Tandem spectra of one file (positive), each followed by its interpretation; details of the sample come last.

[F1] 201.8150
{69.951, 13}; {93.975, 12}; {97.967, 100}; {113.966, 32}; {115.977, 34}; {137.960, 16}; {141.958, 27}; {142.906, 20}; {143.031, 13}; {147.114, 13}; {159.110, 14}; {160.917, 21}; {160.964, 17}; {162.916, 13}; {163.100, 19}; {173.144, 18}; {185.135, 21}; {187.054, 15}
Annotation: Reads as inorganic or metal-containing ion. (p = 0.65). Retention time: 11 s.

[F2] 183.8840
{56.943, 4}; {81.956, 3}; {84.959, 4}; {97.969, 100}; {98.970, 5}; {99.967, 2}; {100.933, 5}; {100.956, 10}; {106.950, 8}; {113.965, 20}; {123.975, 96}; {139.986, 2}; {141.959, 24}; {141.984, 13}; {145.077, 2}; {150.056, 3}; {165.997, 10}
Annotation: Reads as inorganic or metal-containing ion. (p = 0.80). Retention time: 16 s.

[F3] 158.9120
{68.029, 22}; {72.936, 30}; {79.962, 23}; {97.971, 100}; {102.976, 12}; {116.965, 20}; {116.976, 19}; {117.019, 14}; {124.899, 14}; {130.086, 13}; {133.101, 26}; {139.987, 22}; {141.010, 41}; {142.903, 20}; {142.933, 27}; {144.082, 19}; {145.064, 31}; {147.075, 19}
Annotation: Reads as inorganic or metal-containing ion. (p = 0.65). Retention time: 11 s.

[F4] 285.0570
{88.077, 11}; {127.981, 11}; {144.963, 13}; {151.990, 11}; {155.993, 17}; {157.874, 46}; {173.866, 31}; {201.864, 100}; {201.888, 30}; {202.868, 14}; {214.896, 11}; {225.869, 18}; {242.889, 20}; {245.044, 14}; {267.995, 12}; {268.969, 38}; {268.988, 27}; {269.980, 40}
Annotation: Reads as inorganic or metal-containing ion. (p = 0.65). Retention time: 11 s.

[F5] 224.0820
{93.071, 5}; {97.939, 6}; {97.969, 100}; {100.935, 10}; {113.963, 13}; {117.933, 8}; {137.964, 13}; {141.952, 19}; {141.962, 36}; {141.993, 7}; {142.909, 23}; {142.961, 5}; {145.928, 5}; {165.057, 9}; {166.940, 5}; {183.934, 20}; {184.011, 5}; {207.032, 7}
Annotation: Reads as inorganic or metal-containing ion. (p = 0.80). Retention time: 10 s.

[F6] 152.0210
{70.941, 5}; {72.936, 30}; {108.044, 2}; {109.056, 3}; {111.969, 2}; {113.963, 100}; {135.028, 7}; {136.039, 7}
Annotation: Reads as inorganic or metal-containing ion. (p = 0.80). Retention time: 23 s.

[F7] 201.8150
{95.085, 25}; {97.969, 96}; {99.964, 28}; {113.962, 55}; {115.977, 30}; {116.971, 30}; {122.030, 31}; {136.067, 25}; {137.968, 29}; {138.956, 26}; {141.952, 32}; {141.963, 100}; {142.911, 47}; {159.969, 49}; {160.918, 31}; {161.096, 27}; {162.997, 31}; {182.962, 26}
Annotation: Reads as inorganic or metal-containing ion. (p = 0.65). Retention time: 13 s.

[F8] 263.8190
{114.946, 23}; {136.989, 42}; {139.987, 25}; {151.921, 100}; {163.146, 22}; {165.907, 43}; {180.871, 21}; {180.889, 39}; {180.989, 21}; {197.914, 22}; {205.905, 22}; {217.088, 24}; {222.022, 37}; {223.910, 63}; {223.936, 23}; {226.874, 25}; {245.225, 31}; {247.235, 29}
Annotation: Ion formula probably C3BrKNO2S2+. Much of the strong signal is not assigned to this ion. Retention time: 11 s.

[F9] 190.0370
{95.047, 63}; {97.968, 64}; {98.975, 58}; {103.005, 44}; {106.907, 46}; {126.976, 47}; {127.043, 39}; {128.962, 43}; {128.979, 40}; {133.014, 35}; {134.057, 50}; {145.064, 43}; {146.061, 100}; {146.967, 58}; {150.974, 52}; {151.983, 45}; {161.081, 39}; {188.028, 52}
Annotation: Precursor loses C3H9NO2 to 98.975. Formula: undetermined. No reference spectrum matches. Retention time: 21 s.

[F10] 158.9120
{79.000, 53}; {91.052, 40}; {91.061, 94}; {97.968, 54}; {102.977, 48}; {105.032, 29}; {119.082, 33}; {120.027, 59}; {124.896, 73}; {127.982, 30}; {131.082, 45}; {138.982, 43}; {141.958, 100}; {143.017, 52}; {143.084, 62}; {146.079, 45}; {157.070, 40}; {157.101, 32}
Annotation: Formula: undetermined. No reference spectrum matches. Retention time: 12 s.

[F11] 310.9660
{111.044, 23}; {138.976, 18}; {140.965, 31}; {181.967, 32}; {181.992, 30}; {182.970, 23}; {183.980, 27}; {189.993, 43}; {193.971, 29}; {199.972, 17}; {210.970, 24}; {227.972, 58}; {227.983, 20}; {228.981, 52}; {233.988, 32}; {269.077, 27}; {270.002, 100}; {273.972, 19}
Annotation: Reads as inorganic or metal-containing ion. (p = 0.65). Retention time: 24 s.

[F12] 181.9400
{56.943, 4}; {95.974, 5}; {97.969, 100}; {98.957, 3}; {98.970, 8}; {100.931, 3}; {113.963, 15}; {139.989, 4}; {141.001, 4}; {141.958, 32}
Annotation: Reads as inorganic or metal-containing ion. (p = 0.80). Retention time: 24 s.

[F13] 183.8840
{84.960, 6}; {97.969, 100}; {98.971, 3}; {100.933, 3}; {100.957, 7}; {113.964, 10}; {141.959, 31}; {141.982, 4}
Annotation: Reads as inorganic or metal-containing ion. (p = 0.80). Retention time: 14 s.

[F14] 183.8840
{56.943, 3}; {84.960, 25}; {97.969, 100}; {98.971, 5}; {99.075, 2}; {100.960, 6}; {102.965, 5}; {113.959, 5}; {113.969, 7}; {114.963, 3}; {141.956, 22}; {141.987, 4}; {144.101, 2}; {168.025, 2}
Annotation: Reads as inorganic or metal-containing ion. (p = 0.80). Retention time: 15 s.

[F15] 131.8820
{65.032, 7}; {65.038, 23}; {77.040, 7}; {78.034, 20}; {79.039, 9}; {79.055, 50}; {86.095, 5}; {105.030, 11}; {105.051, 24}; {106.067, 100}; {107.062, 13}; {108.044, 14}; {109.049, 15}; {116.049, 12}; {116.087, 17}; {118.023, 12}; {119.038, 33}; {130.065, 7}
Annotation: Formula: undetermined. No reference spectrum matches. Retention time: 18 s.

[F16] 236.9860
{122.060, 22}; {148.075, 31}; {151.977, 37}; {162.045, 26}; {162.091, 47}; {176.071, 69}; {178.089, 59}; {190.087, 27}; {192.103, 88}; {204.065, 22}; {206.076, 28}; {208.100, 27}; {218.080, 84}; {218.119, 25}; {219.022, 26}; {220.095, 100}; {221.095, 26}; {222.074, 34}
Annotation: Formula: undetermined. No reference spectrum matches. Retention time: 19 s.

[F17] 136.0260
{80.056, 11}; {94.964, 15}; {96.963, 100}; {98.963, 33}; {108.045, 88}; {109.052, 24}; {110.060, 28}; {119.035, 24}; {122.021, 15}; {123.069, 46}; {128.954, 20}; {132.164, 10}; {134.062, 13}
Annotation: Reads as inorganic or metal-containing ion. (p = 0.80). Retention time: 20 s.

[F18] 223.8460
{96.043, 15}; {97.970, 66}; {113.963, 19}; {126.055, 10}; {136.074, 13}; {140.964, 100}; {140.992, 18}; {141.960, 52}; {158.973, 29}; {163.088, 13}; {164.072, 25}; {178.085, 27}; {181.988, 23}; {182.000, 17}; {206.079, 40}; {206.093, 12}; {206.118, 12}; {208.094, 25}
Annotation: Reads as inorganic or metal-containing ion. A better scan would help confirm this. (p = 0.70). Retention time: 20 s.

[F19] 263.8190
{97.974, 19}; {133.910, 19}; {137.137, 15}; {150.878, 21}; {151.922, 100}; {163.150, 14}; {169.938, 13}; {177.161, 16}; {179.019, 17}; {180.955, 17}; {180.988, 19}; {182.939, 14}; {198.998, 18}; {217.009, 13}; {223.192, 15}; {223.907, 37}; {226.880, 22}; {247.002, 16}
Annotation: Ion formula probably C3BrKNO2S2+. Much of the strong signal is not assigned to this ion. Retention time: 10 s.

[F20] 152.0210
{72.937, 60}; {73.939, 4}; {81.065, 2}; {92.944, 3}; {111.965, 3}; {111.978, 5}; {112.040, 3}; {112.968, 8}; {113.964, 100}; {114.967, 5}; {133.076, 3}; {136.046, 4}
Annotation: Reads as inorganic or metal-containing ion. (p = 0.80). Retention time: 24 s.

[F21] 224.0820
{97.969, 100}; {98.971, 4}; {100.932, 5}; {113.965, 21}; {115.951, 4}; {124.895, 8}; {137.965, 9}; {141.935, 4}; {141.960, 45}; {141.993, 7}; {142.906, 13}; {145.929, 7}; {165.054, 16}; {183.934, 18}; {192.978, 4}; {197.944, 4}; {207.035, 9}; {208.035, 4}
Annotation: Reads as inorganic or metal-containing ion. (p = 0.80). Retention time: 12 s.

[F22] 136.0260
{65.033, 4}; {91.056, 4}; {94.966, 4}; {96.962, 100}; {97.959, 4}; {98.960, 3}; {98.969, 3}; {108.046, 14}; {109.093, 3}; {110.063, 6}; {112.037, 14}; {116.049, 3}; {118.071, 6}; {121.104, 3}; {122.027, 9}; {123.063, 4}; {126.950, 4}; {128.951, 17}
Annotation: Reads as inorganic or metal-containing ion. (p = 0.80). Retention time: 22 s.

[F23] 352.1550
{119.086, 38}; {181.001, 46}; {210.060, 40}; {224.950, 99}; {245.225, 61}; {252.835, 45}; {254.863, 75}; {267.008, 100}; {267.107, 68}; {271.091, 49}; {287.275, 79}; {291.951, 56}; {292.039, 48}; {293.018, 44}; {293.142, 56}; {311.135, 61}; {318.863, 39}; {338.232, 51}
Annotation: Ion formula probably C21H22NO4+. Much of the strong signal is not assigned to this ion. Retention time: 11 s.

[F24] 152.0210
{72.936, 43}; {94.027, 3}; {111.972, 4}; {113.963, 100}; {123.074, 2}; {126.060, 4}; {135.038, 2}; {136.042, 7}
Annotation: Reads as inorganic or metal-containing ion. (p = 0.80). Retention time: 22 s.

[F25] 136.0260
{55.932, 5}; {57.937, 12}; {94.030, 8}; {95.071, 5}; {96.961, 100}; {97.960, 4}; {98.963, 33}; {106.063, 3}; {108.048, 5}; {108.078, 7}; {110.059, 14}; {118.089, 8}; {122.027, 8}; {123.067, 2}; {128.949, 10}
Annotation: Reads as inorganic or metal-containing ion. (p = 0.80). Retention time: 23 s.

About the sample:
Source: Lecanicillium psalliotae
Acquired on: Xevo TQ MS
Strain: H35
Medium: coffee
Title: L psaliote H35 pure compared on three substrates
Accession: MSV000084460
